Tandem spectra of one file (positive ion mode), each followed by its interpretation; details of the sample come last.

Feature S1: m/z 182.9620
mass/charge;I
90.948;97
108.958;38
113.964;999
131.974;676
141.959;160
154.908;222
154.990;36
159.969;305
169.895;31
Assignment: Reads as inorganic or metal-containing ion. It comes off at 0.6 min.

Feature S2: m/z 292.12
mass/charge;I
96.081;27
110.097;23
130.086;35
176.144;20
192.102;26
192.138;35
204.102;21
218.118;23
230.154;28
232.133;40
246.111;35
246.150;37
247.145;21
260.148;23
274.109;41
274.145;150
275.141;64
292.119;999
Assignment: Probably not a sample metabolite as such: calcium adduct ion, CaC12H23NO3Na+. It comes off at 0.6 min.

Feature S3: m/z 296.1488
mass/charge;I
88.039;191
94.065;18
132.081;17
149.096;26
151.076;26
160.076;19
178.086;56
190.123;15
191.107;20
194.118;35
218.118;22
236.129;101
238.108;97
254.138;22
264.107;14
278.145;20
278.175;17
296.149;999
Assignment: Small ions: 151.076 C9H11O2+, 149.096 C10H13O+, 132.081 C9H10N+, 94.065 C6H8N+, 88.039 C3H6NO2+. It comes off at 0.7 min.

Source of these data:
Source given for the study: environmental samples
MS platform: Q Exactive
Preparation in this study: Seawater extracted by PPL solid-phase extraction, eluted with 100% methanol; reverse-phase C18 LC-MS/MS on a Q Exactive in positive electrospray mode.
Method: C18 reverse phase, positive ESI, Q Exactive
Material: seawater dissolved organic matter
Extract: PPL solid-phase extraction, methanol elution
Latitude and longitude as deposited: 34.85 N, 121.53 W
Dataset: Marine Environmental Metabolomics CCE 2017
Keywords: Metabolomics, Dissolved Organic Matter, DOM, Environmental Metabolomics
